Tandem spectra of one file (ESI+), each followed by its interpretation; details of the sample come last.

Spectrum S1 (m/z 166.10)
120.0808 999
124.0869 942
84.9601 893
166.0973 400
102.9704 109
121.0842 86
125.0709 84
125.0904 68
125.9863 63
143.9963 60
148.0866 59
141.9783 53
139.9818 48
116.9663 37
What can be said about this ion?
Not annotated. tR 7.6 min.

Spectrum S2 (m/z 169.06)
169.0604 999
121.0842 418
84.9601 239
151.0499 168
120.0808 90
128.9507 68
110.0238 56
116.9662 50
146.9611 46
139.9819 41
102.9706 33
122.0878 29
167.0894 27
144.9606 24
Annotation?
Low-mass fragments fit 110.0238 C5H4NO2+. tR 7.4 min.

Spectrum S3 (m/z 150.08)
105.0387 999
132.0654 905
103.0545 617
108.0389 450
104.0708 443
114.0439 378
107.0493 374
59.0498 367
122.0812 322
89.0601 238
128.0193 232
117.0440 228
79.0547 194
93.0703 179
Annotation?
Low-mass fragments fit 107.0493 C7H7O+, 103.0545 C8H7+, 93.0703 C7H9+, 79.0547 C6H7+. tR 7.5 min.

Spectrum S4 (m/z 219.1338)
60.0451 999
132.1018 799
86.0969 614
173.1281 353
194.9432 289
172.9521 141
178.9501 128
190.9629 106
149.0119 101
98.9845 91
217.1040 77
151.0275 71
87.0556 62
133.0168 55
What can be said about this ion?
Low-mass fragments fit 132.1018 C6H14NO2+, 87.0556 C3H7N2O+, 86.0969 C5H12N+, 60.0451 C2H6NO+. Possible markers: 86.0969 (leucine or isoleucine immonium). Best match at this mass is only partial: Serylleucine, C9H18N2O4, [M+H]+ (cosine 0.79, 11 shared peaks). tR 7.6 min.

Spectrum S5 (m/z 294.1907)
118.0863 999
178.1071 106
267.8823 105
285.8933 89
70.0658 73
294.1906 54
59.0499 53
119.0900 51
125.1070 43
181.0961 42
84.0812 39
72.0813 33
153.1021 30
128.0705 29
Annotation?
Low-mass fragments fit 118.0863 C5H12NO2+, 70.0658 C4H8N+. tR 7.5 min.

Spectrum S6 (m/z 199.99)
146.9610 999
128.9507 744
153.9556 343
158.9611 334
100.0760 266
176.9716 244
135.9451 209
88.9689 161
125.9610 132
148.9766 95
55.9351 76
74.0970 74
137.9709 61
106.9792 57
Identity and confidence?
Likely inorganic or metal-containing ion. tR 7.6 min.

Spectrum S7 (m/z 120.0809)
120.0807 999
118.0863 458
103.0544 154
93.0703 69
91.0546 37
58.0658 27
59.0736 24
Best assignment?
Low-mass fragments fit 103.0544 C8H7+, 93.0703 C7H9+, 91.0546 C7H7+, 58.0658 C3H8N+. tR 7.4 min.

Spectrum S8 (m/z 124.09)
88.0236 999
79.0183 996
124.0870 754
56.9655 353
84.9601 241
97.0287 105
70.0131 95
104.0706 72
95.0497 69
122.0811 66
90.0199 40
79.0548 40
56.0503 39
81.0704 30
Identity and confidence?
Low-mass fragments fit 95.0497 C6H7O+. tR 7.4 min.

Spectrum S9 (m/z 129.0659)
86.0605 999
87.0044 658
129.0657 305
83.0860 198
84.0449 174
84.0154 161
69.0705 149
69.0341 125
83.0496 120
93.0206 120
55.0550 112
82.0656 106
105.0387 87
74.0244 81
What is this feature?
Low-mass fragments fit 86.0605 C4H8NO+, 84.0449 C4H6NO+, 83.0496 C5H7O+, 82.0656 C5H8N+, 74.0244 C2H4NO2+, 69.0341 C4H5O+. Possible markers: 84.0449 (glutamate or glutamine fragment). tR 7.4 min.

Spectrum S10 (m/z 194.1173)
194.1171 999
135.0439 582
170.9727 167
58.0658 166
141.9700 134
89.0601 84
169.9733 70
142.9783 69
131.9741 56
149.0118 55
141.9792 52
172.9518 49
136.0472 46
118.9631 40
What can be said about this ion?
Low-mass fragments fit 89.0601 C4H9O2+, 58.0658 C3H8N+. tR 7.5 min.

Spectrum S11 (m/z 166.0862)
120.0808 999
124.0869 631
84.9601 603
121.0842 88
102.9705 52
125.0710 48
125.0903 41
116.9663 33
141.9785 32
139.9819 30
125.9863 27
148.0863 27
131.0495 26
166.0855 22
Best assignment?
Low-mass fragments fit 124.0869 C6H10N3+, 120.0808 C8H10N+. Possible markers: 120.0808 (phenylalanine immonium). tR 7.6 min.

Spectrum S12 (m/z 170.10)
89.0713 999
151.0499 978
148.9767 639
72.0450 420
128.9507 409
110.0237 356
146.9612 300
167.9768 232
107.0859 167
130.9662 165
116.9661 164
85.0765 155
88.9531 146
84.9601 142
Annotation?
Ion formula probably C8H13N2O2+. The selected precursor is its M+1 isotope peak. tR 7.4 min.

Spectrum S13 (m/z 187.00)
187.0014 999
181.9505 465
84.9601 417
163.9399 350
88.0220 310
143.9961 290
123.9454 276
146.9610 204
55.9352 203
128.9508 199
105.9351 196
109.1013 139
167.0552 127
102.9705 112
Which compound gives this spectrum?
Likely inorganic or metal-containing ion. tR 7.4 min.

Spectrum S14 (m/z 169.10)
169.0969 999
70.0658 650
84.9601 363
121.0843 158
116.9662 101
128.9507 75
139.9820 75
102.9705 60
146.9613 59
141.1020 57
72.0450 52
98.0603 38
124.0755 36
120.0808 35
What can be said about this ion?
Unknown. tR 7.6 min.

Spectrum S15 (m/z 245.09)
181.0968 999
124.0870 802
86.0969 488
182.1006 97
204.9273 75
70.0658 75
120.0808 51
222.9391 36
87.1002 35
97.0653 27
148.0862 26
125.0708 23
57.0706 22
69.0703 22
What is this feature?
Low-mass fragments fit 124.0870 C6H10N3+, 120.0808 C8H10N+, 86.0969 C5H12N+, 70.0658 C4H8N+. Possible markers: 86.0969 (leucine or isoleucine immonium). tR 7.6 min.

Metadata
Species: Nostoc punctiforme
Instrument: Q Exactive
Preparation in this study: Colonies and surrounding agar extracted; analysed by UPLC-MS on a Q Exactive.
Extract: colony and surrounding agar
Genotype: pks2 knockout
Medium: BG11 agar (with nitrogen)
Strain: ATCC 29133 (PCC 73102)
Data set: Nostoc punctiforme ATCC 29133
MassIVE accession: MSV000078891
